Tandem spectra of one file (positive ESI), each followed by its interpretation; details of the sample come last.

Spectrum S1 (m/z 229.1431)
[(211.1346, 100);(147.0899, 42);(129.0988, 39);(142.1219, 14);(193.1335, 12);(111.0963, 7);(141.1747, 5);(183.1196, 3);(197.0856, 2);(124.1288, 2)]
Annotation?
Ion formula C12H21O4+; adduct and structure open. A better scan would help confirm this. Much of the strong signal is not assigned to this ion. tR 4.5 min.

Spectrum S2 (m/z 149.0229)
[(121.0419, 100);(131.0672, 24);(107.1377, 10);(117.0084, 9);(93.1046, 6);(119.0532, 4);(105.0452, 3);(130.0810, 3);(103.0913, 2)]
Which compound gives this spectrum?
Tentative composition C8H5O3+. A better scan would help confirm this. Much of the strong signal is not assigned to this ion. tR 4.5 min.

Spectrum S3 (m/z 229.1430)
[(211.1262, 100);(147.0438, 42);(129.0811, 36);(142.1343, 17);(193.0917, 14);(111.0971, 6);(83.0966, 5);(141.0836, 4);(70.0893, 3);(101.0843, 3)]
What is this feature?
Tentative composition C12H21O4+. A better scan would help confirm this. Much of the strong signal is not assigned to this ion. tR 4.5 min.

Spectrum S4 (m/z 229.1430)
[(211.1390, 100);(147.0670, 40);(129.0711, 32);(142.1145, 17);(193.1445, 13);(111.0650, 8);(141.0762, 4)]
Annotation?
Ion formula C12H21O4+; adduct and structure open. A better scan would help confirm this. Much of the strong signal is not assigned to this ion. tR 4.6 min.

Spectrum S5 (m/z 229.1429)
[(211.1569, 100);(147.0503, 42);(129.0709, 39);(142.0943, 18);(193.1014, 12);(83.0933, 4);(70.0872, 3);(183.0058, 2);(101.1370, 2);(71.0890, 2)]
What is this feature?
Tentative composition C12H21O4+. A better scan would help confirm this. Much of the strong signal is not assigned to this ion. tR 4.6 min.

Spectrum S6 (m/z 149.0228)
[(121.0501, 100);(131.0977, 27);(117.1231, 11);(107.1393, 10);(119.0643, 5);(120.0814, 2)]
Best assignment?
Tentative composition C8H5O3+. A better scan would help confirm this. Much of the strong signal is not assigned to this ion. tR 4.6 min.

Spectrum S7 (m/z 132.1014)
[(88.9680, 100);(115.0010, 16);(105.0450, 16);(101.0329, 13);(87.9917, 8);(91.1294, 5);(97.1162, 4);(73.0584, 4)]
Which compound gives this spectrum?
Tentative composition C6H14NO2+. A better scan would help confirm this. Much of the strong signal is not assigned to this ion. tR 4.6 min.

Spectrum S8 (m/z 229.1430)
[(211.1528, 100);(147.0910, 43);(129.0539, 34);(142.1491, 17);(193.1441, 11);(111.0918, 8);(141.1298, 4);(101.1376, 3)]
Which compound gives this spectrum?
Tentative composition C12H21O4+. A better scan would help confirm this. Much of the strong signal is not assigned to this ion. tR 4.6 min.

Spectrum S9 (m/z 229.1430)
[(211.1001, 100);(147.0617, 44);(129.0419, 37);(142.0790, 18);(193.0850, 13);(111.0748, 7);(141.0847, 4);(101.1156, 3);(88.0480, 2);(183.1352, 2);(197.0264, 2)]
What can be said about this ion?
Ion formula C12H21O4+; adduct and structure open. A better scan would help confirm this. Much of the strong signal is not assigned to this ion. tR 4.6 min.

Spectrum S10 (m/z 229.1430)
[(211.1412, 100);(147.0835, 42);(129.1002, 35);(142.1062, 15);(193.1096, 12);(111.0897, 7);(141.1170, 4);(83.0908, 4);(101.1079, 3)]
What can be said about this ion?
Tentative composition C12H21O4+. Much of the strong signal is not assigned to this ion. tR 4.6 min.

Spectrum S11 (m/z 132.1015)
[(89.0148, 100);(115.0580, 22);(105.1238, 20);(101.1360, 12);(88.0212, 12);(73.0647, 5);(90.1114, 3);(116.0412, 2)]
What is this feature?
Tentative composition C6H14NO2+. Much of the strong signal is not assigned to this ion. tR 4.6 min.

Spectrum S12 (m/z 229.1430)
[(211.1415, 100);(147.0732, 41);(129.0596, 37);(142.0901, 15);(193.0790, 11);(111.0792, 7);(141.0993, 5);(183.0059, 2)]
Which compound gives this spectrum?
Tentative composition C12H21O4+. A better scan would help confirm this. Much of the strong signal is not assigned to this ion. tR 4.6 min.

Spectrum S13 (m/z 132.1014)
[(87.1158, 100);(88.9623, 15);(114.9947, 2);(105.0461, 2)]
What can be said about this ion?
Tentative composition C6H14NO2+. Much of the strong signal is not assigned to this ion. tR 4.7 min.

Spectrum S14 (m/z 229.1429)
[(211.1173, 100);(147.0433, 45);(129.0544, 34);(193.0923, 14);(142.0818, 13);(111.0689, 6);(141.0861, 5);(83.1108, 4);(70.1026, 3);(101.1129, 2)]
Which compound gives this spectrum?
Tentative composition C12H21O4+. A better scan would help confirm this. Much of the strong signal is not assigned to this ion. tR 4.7 min.

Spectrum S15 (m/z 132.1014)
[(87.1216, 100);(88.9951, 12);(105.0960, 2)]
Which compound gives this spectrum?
Tentative composition C6H14NO2+. Much of the strong signal is not assigned to this ion. tR 4.7 min.

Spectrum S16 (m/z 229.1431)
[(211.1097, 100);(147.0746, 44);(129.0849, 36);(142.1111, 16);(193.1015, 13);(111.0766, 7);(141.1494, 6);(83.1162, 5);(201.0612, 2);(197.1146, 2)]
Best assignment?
Tentative composition C12H21O4+. A better scan would help confirm this. Much of the strong signal is not assigned to this ion. tR 4.7 min.

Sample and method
Organism: Homo sapiens
Mass spectrometer: LTQ Orbitrap Velos (Thermo Scientific)
Sample: material: maternal plasma
Study: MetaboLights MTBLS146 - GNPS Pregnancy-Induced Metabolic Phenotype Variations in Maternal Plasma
Keywords: Homo sapiens
MassIVE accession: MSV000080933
